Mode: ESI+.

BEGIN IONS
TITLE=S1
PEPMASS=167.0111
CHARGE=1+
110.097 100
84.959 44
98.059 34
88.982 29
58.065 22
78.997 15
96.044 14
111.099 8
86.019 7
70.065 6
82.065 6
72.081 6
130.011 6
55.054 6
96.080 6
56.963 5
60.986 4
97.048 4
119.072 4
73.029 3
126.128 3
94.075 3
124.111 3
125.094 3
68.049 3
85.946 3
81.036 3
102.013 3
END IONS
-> Likely inorganic or metal-containing ion. This scan alone may not settle the call. Estimated probability 0.78. Observed at 5.6 min.

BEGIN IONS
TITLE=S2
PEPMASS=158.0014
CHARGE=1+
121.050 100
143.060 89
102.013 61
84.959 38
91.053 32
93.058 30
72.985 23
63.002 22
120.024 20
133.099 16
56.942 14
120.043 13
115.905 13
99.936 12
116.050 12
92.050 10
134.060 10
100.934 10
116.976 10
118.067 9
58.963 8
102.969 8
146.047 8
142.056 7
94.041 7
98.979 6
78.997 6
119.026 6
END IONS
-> Formula: undetermined. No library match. Observed at 5.7 min.

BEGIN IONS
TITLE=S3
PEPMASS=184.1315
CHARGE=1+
168.139 100
70.065 63 C4H8N+ (loss of C6H10O2)
58.065 62 C3H8N+ (loss of C7H10O2)
121.101 54 C9H13+ (loss of CH5NO2)
139.112 39 C9H15O+ (loss of CH3NO)
100.076 21 C5H10NO+ (loss of C5H8O)
84.960 20
69.070 17 C5H9+ (loss of C5H9NO2)
97.065 14 C6H9O+ (loss of C4H9NO)
166.123 11 C10H16NO+ (loss of H2O)
111.080 11 C7H11O+ (loss of C3H7NO)
126.128 9 C8H16N+ (loss of C2H2O2)
169.142 7
154.123 6 C9H16NO+ (loss of CH2O)
83.049 5 C5H7O+ (loss of C5H11NO)
138.128 5 C9H16N+ (loss of CH2O2)
184.132 5 C10H18NO2+ (precursor)
95.086 5 C7H11+ (loss of C3H7NO2)
110.097 4 C7H12N+ (loss of C3H6O2)
93.069 4 C7H9+ (loss of C3H9NO2)
122.105 4
140.115 4
138.092 4 C8H12NO+ (loss of C2H6O)
112.076 3
96.080 3
101.059 3
55.054 3
109.101 3
END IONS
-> The ion is C10H18NO2+. Estimated probability 0.99. Observed at 5.8 min.

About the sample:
Organism: Streptomyces sp.
Study design: An endophytic Streptomyces strain from Citrus was cultured in two media and analysed by LC-MS for molecular networking. Culture broth (Meio) and mycelium (Micelio) extracts, some with XAD resin, were compared.
Material: mycelium
Medium: GYM
Strain: CBMAI 2043
Dataset: Endophytic Streptomyces sp. CBMAI 2043
Keywords: Streptomyces, endophytic, Citrus
Repository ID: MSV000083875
